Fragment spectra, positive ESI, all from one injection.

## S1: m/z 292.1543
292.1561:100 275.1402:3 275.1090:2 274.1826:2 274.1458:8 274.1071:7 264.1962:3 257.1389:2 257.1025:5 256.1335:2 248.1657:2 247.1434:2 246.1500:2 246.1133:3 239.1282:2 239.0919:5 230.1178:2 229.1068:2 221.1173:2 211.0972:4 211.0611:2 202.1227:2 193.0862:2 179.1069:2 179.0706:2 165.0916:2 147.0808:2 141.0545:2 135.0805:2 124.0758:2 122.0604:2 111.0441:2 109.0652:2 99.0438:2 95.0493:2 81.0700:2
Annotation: Likely formula C16H21NO4 ([M+H]+, ion C16H22NO4+). RT 2.7 min.
Chance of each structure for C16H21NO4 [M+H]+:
  COc1ccc(NC(=O)CC2(CC(=O)O)CCCC2)cc1 0.20
  Cc1cc(NC(=O)CC2(CC(=O)O)CCCC2)ccc1O 0.06
  not listed 0.74
Assigned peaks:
  81.0700: C6H9+
  95.0493: C6H7O+
  99.0438: C5H7O2+
  109.0652: C7H9O+
  111.0441: C6H7O2+
  122.0604: C7H8NO+
  124.0758: C7H10NO+
  135.0805: C9H11O+
  141.0545: C7H9O3+
  147.0808: C10H11O+
  165.0916: C10H13O2+
  179.0706: C10H11O3+
  179.1069: C11H15O2+
  193.0862: C11H13O3+
  202.1227: C13H16NO+
  211.0972: C11H15O4+
  221.1173: C13H17O3+
  230.1178: C14H16NO2+
  239.1282: C13H19O4+
  246.1133: C14H16NO3+
  246.1500: C15H20NO2+
  248.1657: C15H22NO2+
  256.1335: C16H18NO2+
  292.1561: precursor

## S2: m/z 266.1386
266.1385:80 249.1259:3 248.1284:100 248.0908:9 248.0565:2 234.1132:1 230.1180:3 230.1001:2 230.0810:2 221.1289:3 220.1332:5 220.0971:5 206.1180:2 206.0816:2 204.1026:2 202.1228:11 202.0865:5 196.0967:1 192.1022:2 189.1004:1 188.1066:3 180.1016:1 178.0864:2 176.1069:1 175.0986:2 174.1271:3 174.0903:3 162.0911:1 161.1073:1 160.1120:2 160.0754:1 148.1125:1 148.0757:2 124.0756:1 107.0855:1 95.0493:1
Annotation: Reads as calcium adduct ion (CaC11H25NO2Na+). RT 2.8 min.

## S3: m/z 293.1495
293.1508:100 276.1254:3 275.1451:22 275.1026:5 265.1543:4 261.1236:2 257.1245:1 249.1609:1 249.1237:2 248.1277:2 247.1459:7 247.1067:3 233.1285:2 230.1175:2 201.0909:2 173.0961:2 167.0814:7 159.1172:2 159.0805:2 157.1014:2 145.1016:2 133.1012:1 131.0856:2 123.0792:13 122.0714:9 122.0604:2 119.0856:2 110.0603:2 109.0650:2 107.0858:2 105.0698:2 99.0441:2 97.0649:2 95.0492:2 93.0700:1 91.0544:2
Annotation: Composition C15H21N2O4+; not identified further. This scan alone may not settle the call. RT 2.9 min.

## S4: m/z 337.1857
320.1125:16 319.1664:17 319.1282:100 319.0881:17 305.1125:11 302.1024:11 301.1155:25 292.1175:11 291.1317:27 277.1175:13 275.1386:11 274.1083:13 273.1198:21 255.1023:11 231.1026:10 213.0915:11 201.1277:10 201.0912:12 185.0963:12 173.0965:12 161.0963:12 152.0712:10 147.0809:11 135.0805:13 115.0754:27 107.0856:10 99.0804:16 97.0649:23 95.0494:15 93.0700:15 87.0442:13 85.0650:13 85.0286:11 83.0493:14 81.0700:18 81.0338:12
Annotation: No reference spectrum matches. No formula scored well. Fragments with one fitting formula: 152.0712 C8H10NO2+, 135.0805 C9H11O+, 115.0754 C6H11O2+, 107.0856 C8H11+, 99.0804 C6H11O+, 97.0649 C6H9O+, 95.0494 C6H7O+, 93.0700 C7H9+, 87.0442 C4H7O2+, 85.0650 C5H9O+, 85.0286 C4H5O2+, 83.0493 C5H7O+, 81.0700 C6H9+, 81.0338 C5H5O+. RT 2.8 min.

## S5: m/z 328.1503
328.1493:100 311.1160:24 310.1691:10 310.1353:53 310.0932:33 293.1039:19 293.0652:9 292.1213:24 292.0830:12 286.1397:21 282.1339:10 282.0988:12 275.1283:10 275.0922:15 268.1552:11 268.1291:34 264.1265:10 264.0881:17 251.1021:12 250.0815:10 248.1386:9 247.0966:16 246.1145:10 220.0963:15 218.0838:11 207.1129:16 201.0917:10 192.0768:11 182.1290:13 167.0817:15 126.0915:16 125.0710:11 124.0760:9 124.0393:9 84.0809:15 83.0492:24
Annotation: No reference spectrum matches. No formula scored well. Mass differences fit C2H2O to 286.1397, C2H4O2 to 268.1291, C8H13NO5 to 125.0710. Fragments with one fitting formula: 167.0817 C8H11N2O2+, 126.0915 C7H12NO+, 125.0710 C6H9N2O+, 124.0760 C7H10NO+, 124.0393 C6H6NO2+, 84.0809 C5H10N+, 83.0492 C5H7O+. Possible markers: 84.0809 (lysine or pipecolate immonium). RT 2.9 min.

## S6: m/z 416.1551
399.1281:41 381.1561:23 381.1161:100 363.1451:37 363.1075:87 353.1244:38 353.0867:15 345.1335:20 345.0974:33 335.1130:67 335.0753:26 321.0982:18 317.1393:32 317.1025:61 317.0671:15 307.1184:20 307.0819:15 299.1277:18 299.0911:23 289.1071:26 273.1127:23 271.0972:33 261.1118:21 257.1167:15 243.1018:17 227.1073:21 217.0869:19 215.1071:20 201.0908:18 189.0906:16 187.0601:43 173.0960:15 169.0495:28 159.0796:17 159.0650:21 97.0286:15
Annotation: Likely formula C18H22O10 ([M+NH4]+, ion C18H26NO10+). RT 2.8 min.
Assigned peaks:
  97.0286: C5H5O2+
  159.0650: C7H11O4+
  169.0495: C8H9O4+
  173.0960: C12H13O+
  187.0601: C8H11O5+
  189.0906: C12H13O2+
  201.0908: C13H13O2+
  215.1071: C14H15O2+
  217.0869: C13H13O3+
  227.1073: C15H15O2+
  243.1018: C15H15O3+
  257.1167: C16H17O3+
  261.1118: C15H17O4+
  271.0972: C16H15O4+
  273.1127: C16H17O4+
  289.1071: C16H17O5+
  299.0911: C17H15O5+
  307.0819: C15H15O7+
  307.1184: C16H19O6+
  317.1025: C17H17O6+
  321.0982: C16H17O7+
  335.0753: C16H15O8+
  335.1130: C17H19O7+
  345.0974: C18H17O7+
  353.0867: C16H17O9+
  353.1244: C17H21O8+
  363.1075: C18H19O8+
  399.1281: C18H23O10+

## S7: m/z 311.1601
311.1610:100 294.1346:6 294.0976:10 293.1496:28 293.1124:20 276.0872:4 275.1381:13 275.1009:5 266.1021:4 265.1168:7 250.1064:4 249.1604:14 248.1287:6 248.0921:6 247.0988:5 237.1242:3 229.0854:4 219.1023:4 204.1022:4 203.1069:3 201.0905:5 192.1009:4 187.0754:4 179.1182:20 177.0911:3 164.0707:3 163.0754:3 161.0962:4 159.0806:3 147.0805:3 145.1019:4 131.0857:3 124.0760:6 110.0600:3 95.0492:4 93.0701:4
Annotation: Tentative composition C15H23N2O5+. RT 2.8 min.
Assigned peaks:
  93.0701: C7H9+
  95.0492: C6H7O+
  110.0600: C6H8NO+
  124.0760: C7H10NO+
  131.0857: C10H11+
  147.0805: C10H11O+
  159.0806: C11H11O+
  161.0962: C11H13O+
  163.0754: C10H11O2+
  164.0707: C9H10NO2+
  177.0911: C11H13O2+
  179.1182: C10H15N2O+
  187.0754: C12H11O2+
  201.0905: C13H13O2+
  203.1069: C13H15O2+
  204.1022: C12H14NO2+
  219.1023: C13H15O3+
  229.0854: C14H13O3+
  237.1242: C12H17N2O3+
  248.0921: C13H14NO4+
  248.1287: C14H18NO3+
  249.1604: C14H21N2O2+
  266.1021: C13H16NO5+
  293.1496: C15H21N2O4+
  294.1346: C15H20NO5+
  311.1610: precursor

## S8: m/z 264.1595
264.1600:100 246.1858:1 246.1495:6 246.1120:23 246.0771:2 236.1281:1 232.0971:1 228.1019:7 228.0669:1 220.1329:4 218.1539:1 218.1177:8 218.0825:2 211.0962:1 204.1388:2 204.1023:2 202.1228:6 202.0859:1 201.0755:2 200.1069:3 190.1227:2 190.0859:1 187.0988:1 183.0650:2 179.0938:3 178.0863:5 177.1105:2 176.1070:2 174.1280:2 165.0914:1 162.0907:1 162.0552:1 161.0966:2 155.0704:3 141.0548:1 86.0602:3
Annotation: Tentative composition C15H22NO3+. RT 2.8 min.
Assigned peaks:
  86.0602: C4H8NO+
  141.0548: C7H9O3+
  155.0704: C8H11O3+
  161.0966: C11H13O+
  162.0552: C9H8NO2+
  162.0907: C10H12NO+
  165.0914: C10H13O2+
  174.1280: C12H16N+
  176.1070: C11H14NO+
  178.0863: C10H12NO2+
  179.0938: C10H13NO2+•
  190.0859: C11H12NO2+
  190.1227: C12H16NO+
  200.1069: C13H14NO+
  202.0859: C12H12NO2+
  202.1228: C13H16NO+
  204.1023: C12H14NO2+
  204.1388: C13H18NO+
  218.1177: C13H16NO2+
  218.1539: C14H20NO+
  220.1329: C13H18NO2+
  236.1281: C13H18NO3+
  246.1495: C15H20NO2+
  264.1600: precursor

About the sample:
Source given for the study: environmental samples
Mass spectrometer: Q Exactive
Preparation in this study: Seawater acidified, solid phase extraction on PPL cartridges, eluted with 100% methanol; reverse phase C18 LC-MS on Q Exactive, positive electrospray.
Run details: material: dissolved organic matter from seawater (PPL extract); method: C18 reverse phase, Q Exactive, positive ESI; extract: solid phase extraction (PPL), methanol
Data set: Lab ETNP 2017 and 2018
